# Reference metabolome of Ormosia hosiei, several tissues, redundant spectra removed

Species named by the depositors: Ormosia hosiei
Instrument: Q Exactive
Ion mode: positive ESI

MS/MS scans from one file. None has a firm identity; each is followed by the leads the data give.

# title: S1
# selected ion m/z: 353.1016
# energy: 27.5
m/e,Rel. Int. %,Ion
353.1011,100,C20H17O6+ precursor
299.0545,20,C16H11O6+ (C4H6 lost)
261.2212,22,
243.2106,7,
135.1168,6,
121.1012,8,
109.1015,10,
107.0858,9,C8H11+
95.0860,18,
93.0703,13,C7H9+
81.0705,24,C6H9+
79.0548,10,C6H7+
69.0706,6,C5H9+
67.0550,23,C5H7+
$$$$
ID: Tentatively CC1(C)C=Cc2c(cc3oc(-c4ccc(O)c(O)c4)cc(=O)c3c2O)O1 or a related isomer (C20H16O6, [M+H]+). (p = 0.51).
Chance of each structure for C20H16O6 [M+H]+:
  0.14 CC1(C)C=Cc2c(cc3oc(-c4ccc(O)c(O)c4)cc(=O)c3c2O)O1
  0.86 something else

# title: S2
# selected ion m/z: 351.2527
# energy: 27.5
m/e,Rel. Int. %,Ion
351.2525,45,C21H35O4+ precursor
259.2057,56,C18H27O+ (C3H8O3 lost)
241.1948,41,C18H25+
217.1950,41,C16H25+
133.1014,33,C10H13+
123.1170,40,C9H15+
121.1013,34,C9H13+
109.1015,45,C8H13+
107.0860,35,C8H11+
95.0860,74,C7H11+
93.0705,55,C7H9+
81.0705,100,C6H9+
79.0549,45,C6H7+
67.0550,88,C5H7+
$$$$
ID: A weak lead: MG 18:3;O, C21H36O5, [M+H-H2O]+. (p = 0.63)

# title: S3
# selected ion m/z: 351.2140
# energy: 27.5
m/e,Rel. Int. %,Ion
351.2138,100,C18H32NaO5+ precursor
336.0621,6,
333.2042,6,C18H30NaO4+ (H2O lost)
245.1506,4,C14H22NaO2+
133.1011,2,C10H13+
111.0419,2,C4H8NaO2+
109.1015,2,C8H13+
105.0700,2,C8H9+
95.0859,2,C7H11+
93.0705,2,C7H9+
81.0705,3,C6H9+
79.0548,1,C6H7+
70.0686,2,
67.0551,2,C5H7+
$$$$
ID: Best ion formula, uncertain: C18H32NaO5+. (p = 0.57)

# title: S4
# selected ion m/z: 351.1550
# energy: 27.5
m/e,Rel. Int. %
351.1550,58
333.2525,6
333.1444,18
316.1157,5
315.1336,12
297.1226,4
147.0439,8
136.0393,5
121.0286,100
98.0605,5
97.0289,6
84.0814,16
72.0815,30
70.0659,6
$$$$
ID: Mass differences fit H2O to 333.1444, 2 H2O to 315.1336. Candidate ion formulas, none certain: C17H23N2O6+, score 0.88. The first would be C17H22N2O6 as [M+H]+. If C17H23N2O6+: fragment formulas: 333.1444 C17H21N2O5+, 315.1336 C17H19N2O4+, 297.1226 C17H17N2O3+, 147.0439 C9H7O2+, 136.0393 C7H6NO2+, 121.0286 C7H5O2+, 98.0605 C5H8NO+, 97.0289 C5H5O2+, 84.0814 C5H10N+, 72.0815 C4H10N+, 70.0659 C4H8N+. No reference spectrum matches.

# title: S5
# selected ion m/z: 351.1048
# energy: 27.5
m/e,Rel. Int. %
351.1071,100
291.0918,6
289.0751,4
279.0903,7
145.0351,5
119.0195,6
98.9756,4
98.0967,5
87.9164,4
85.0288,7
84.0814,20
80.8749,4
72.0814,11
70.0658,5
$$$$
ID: Low-mass fragments fit 98.0967 C6H12N+, 85.0288 C4H5O2+, 84.0814 C5H10N+, 72.0814 C4H10N+, 70.0658 C4H8N+. No confident formula. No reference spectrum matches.

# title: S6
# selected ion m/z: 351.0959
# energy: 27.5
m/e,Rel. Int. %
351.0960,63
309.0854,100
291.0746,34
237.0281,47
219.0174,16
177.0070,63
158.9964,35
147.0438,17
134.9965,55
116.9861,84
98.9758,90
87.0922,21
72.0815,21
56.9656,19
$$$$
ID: Reads as calcium adduct ion (CaC12H23O9+). (p = 0.72)

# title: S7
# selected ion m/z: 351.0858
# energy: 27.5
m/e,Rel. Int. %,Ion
351.0854,100,C20H15O6+ precursor
333.0744,11,
323.0912,5,C19H15O5+ (CO lost)
305.0803,8,C19H13O4+ (CH2O2 lost)
235.0593,7,
217.0495,29,C12H9O4+
207.0647,7,
189.0545,8,C11H9O3+
161.0231,5,C9H5O3+
107.0493,4,C7H7O+
93.0703,5,
91.0547,4,C7H7+
81.0704,4,
79.0549,4,C6H7+
$$$$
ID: Ion C20H15O6+, likely [M+H]+ of C20H14O6; structure open. (p = 0.87).
Chance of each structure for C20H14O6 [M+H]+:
  0.13 C=C(C)c1cc2c(O)c3c(=O)c(-c4ccc(O)cc4O)coc3cc2o1 (in silico)
  0.87 something else

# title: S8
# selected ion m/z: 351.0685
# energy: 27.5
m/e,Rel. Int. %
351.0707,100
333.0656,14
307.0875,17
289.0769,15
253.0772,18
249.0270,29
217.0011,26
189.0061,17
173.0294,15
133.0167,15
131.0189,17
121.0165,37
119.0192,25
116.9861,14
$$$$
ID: No confident formula. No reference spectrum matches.

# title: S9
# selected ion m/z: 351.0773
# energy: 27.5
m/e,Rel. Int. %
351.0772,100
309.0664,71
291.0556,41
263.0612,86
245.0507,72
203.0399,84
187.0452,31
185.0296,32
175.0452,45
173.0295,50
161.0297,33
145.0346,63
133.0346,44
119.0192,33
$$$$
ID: Mass differences fit C2H2O to 309.0664, C2H4O2 to 291.0556, C6H8O6 to 175.0452. No confident formula. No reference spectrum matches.

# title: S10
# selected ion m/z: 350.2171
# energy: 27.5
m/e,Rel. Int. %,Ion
350.2169,100,C16H32NO7+ precursor
290.1597,20,C13H24NO6+ (C3H8O lost)
272.1484,4,
188.1273,4,C9H18NO3+
146.1175,20,C7H16NO2+
128.1071,22,C7H14NO+
127.0388,4,C6H7O3+
101.0601,24,C5H9O2+
97.0291,4,C5H5O2+
85.0290,19,C4H5O2+
84.0814,43,C5H10N+
83.0497,5,C5H7O+
69.0342,6,C4H5O+
55.0550,9,C4H7+
$$$$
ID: Ion C16H32NO7+, likely [M+H]+ of C16H31NO7; structure open. (p = 0.77)

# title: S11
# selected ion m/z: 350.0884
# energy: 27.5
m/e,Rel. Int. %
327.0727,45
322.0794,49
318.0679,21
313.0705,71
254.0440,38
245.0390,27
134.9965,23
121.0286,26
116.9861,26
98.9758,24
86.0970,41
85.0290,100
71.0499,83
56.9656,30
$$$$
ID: Low-mass fragments fit 86.0970 C5H12N+, 85.0290 C4H5O2+. No confident formula. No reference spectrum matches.

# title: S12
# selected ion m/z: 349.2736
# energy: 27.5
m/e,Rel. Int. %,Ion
349.2735,100,C22H37O3+ precursor
293.2112,7,C18H29O3+ (C4H8 lost)
179.1430,68,C12H19O+
123.0806,42,C8H11O+
109.0651,15,C7H9O+
107.0860,4,C8H11+
95.0859,7,C7H11+
93.0704,4,C7H9+
81.0705,8,C6H9+
79.0549,4,C6H7+
69.0706,7,C5H9+
67.0549,4,C5H7+
57.0707,4,C4H9+
55.0550,4,C4H7+
$$$$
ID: Tentatively 12,15-Epoxy-13,14-dimethyleicosa-10,12,14-trienoic acid, CCCCCc1oc(C=CCCCCCCCCC(=O)O)c(C)c1C or a related isomer (C22H36O3, [M+H]+). Class: Fatty Acyls. (p = 0.55).
Chance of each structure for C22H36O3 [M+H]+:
  0.55 12,15-Epoxy-13,14-dimethyleicosa-10,12,14-trienoic acid, CCCCCc1oc(C=CCCCCCCCCC(=O)O)c(C)c1C
  0.45 something else

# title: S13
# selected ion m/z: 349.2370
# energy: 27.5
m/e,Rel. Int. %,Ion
349.2369,100,C21H33O4+ precursor
275.2003,29,C18H27O2+ (C3H6O2 lost)
257.1897,44,C18H25O+ (C3H8O3 lost)
159.1167,52,C12H15+
145.1011,50,C11H13+
131.0855,31,C10H11+
119.0857,39,C9H11+
117.0701,28,C9H9+
105.0702,48,C8H9+
93.0704,31,C7H9+
91.0547,36,C7H7+
81.0705,29,C6H9+
79.0549,32,C6H7+
67.0550,28,C5H7+
$$$$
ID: A weak lead: MG 18:4;O, C21H34O5, [M+H-H2O]+. (p = 0.55)

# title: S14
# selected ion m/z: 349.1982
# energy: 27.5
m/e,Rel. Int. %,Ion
349.1985,100,C18H30NaO5+ precursor
275.2006,2,C18H27O2+ (H3NaO3 lost)
159.1171,2,C12H15+
145.1012,2,C11H13+
137.0575,3,C6H10NaO2+
119.0859,3,C9H11+
107.0859,2,C8H11+
105.0702,4,C8H9+
95.0860,2,C7H11+
93.0703,3,C7H9+
91.0548,3,C7H7+
81.0704,3,C6H9+
79.0549,3,C6H7+
67.0551,2,C5H7+
$$$$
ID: Ion C18H30NaO5+, likely [M+Na]+ of C18H30O5; structure open. (p = 0.80)

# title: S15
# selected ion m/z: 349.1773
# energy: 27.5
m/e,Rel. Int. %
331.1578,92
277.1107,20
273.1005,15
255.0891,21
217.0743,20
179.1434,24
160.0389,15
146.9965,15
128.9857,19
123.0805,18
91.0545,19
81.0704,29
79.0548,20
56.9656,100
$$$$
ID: Reads as calcium adduct ion (CaC14H31NO6+). (p = 0.53)

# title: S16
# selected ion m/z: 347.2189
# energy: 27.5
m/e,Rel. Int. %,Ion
347.2191,100,C19H32NaO4+ precursor
261.1461,4,C14H22NaO3+ (C5H10O lost)
251.0022,1,
193.0495,2,
149.0230,1,
135.0806,1,C9H11O+
95.0858,1,C7H11+
93.0707,1,C7H9+
88.0760,1,
81.0704,2,C6H9+
69.9446,2,
69.9403,1,
69.0704,1,C5H9+
57.0706,1,C4H9+
$$$$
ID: Best ion formula, uncertain: C19H32NaO4+. (p = 0.61)

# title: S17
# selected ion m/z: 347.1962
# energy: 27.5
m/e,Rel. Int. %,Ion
347.1965,87,C19H27N2O4+ precursor
330.1689,15,
329.1859,13,C19H25N2O3+ (H2O lost)
259.0967,14,C15H15O4+ (C4H12N2 lost)
215.0703,19,C13H11O3+
189.0911,13,C12H13O2+
163.0390,100,C9H7O3+
161.0598,14,C10H9O2+
115.0869,25,C5H11N2O+
98.0605,24,C5H8NO+
97.0653,54,C6H9O+
89.1078,26,C4H13N2+
72.0815,99,C4H10N+
69.0707,12,C5H9+
$$$$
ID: Ion C19H27N2O4+, likely [M+H]+ of C19H26N2O4; structure open. (p = 0.87)

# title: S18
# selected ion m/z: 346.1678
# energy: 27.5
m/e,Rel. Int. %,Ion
346.1687,5,C16H28NO5S+ precursor
207.1377,29,C13H19O2+
149.0959,6,C10H13O+
135.1168,16,C10H15+
133.1013,7,C10H13+
122.0271,24,C3H8NO2S+
121.1013,7,C9H13+
113.0599,100,C6H9O2+
109.1014,7,C8H13+
107.0857,9,C8H11+
95.0860,5,C7H11+
93.0703,6,C7H9+
85.0653,17,C5H9O+
72.0814,7,C4H10N+
$$$$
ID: Best ion formula, uncertain: C16H28NO5S+. (p = 0.85)

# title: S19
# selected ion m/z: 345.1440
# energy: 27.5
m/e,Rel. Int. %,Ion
182.0811,90,C9H12NO3+
165.0546,47,C9H9O3+
164.0705,37,C9H10NO2+
147.0439,13,C9H7O2+
136.0756,57,C8H10NO+
123.0442,23,C7H7O2+
120.0809,57,C8H10N+
119.0493,16,C8H7O+
118.0653,100,C8H8N+
103.0546,22,C8H7+
98.0968,10,C6H12N+
91.0547,57,C7H7+
85.0292,6,C4H5O2+
72.0814,13,C4H10N+
$$$$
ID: Ion C18H21N2O5+, likely [M+H]+ of C18H20N2O5; structure open. (p = 0.93).
Chance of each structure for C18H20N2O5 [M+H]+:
  0.13 NC(Cc1ccc(O)cc1)C(=O)OC(c1ccccc1)C(N)C(=O)O
  0.87 something else

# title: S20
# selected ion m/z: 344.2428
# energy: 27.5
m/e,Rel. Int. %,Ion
327.1587,30,
285.1121,100,
209.1170,18,
175.0754,16,C11H11O2+
163.0753,77,C10H11O2+
161.0598,28,C10H9O2+
123.0442,97,C7H7O2+
105.0702,22,C8H9+
95.0860,17,C7H11+
93.0704,30,C7H9+
91.0547,20,C7H7+
81.0705,22,C6H9+
79.0549,23,C6H7+
67.0550,23,C5H7+
$$$$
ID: Best ion formula, uncertain: C18H34NO5+. (p = 0.57)

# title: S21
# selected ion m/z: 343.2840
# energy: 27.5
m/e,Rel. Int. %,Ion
325.2746,51,C20H37O3+ (H2O lost)
251.2367,84,C17H31O+ (C3H8O3 lost)
233.2262,77,C17H29+
135.1169,61,C10H15+
121.1013,88,C9H13+
109.1015,46,C8H13+
95.0860,90,C7H11+
93.0703,48,C7H9+
83.0862,56,C6H11+
81.0705,100,C6H9+
79.0548,51,C6H7+
69.0706,93,C5H9+
67.0550,64,C5H7+
55.0551,70,C4H7+
$$$$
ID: A weak lead: MG 17:1, C20H38O4, [M+H]+. (p = 0.54)

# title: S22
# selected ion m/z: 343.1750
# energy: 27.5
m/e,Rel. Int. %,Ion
181.1222,18,C11H17O2+
163.1117,100,C11H15O+
147.0440,28,C9H7O2+
145.1011,19,C11H13+
127.0391,10,C6H7O3+
125.0598,12,C7H9O2+
121.1014,13,C9H13+
107.0860,9,C8H11+
97.0289,11,C5H5O2+
95.0497,17,C6H7O+
93.0704,9,C7H9+
85.0290,28,C4H5O2+
72.0815,10,
69.0343,13,C4H5O+
$$$$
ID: Ion C17H27O7+, likely [M+H]+ of C17H26O7; structure open. (p = 0.74).
Chance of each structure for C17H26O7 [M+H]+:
  0.13 Jasmolone glucoside, CCC=CCC1=C(C)C(OC2OC(CO)C(O)C(O)C2O)CC1=O
  0.87 something else

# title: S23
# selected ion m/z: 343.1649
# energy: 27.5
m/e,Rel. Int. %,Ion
343.1649,29,C19H23N2O4+ precursor
283.1440,21,C17H19N2O2+ (C2H4O2 lost)
258.1681,3,
257.1646,100,C16H21N2O+ (C3H2O3 lost)
255.1491,12,C16H19N2O+ (C3H4O3 lost)
241.1334,3,
229.1334,34,C14H17N2O+
212.1069,4,C14H14NO+
200.1069,9,C13H14NO+
181.0495,10,C9H9O4+
95.0860,5,C7H11+
93.0704,3,
81.0705,6,C6H9+
55.0187,3,
$$$$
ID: Best ion formula, uncertain: C19H23N2O4+. (p = 0.77)

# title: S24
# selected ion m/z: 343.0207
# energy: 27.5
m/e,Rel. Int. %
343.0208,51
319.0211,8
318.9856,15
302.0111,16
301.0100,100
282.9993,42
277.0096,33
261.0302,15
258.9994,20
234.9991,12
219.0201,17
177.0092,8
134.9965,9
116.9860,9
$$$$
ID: Likely metal adduct ion. (p = 0.54)

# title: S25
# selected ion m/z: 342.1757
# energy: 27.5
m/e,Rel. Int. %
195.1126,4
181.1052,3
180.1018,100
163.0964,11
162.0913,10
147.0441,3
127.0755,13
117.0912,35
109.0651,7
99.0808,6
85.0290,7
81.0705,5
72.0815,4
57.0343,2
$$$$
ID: Candidate ion formulas, none certain: C13H28NO9+, score 0.73. The first would be C13H24O9 as [M+NH4]+. If C13H28NO9+: assigned ions: 180.1018 C10H14NO2+, 163.0964 C7H15O4+, 162.0913 C10H12NO+, 127.0755 C7H11O2+, 117.0912 C6H13O2+, 109.0651 C7H9O+, 99.0808 C6H11O+, 85.0290 C4H5O2+, 81.0705 C6H9+. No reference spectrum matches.

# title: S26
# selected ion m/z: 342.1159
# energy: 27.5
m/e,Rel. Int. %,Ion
342.1158,100,C13H21NNaO8+ precursor
324.1045,3,C13H19NNaO7+ (H2O lost)
279.1025,2,
203.0527,14,C6H12NaO6+
185.0426,4,C6H10NaO5+
180.0632,11,C7H11NNaO3+
162.0529,4,C7H9NNaO2+
140.0706,13,C7H10NO2+
127.0392,3,C6H7O3+
98.0605,6,C5H8NO+
97.0290,2,C5H5O2+
85.0290,5,C4H5O2+
72.0815,2,C4H10N+
69.0343,2,C4H5O+
$$$$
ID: Ion C13H21NNaO8+, likely [M+Na]+ of C13H21NO8; structure open. (p = 0.86)

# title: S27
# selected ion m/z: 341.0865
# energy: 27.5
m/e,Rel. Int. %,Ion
221.0442,2,
191.0339,1,
180.0374,1,
179.0338,100,C9H7O4+
$$$$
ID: Best ion formula, uncertain: C15H17O9+. (p = 0.89).
Chance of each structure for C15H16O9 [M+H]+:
  0.08 O=c1ccc2cc(OC3OC(CO)C(O)C(O)C3O)cc(O)c2o1
  0.06 Daphnin, O=c1ccc2ccc(OC3OC(CO)C(O)C(O)C3O)c(O)c2o1
  0.05 Esculin, O=c1ccc2cc(OC3OC(CO)C(O)C(O)C3O)c(O)cc2o1
  0.04 O=c1ccc2c(O)cc(OC3OC(CO)C(O)C(O)C3O)cc2o1
  0.77 something else

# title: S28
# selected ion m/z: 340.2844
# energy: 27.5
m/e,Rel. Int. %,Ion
340.2849,28,C20H38NO3+ precursor
322.2739,69,C20H36NO2+ (H2O lost)
242.2111,8,C14H28NO2+ (C6H10O lost)
147.1166,6,C11H15+
123.0441,7,C7H7O2+
99.0808,12,C6H11O+
95.0860,12,C7H11+
93.0704,8,C7H9+
91.0546,6,C7H7+
81.0705,19,C6H9+
79.0549,7,C6H7+
71.0863,19,C5H11+
67.0550,13,C5H7+
62.0608,100,C2H8NO+
$$$$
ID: Ion C20H38NO3+, likely [M+H]+ of C20H37NO3; structure open. (p = 0.93)

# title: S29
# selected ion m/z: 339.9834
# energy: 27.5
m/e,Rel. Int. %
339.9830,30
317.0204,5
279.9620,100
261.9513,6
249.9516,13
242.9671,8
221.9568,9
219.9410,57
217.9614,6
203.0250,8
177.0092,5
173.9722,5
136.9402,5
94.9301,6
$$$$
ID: Likely inorganic or metal-containing ion. (p = 0.80)
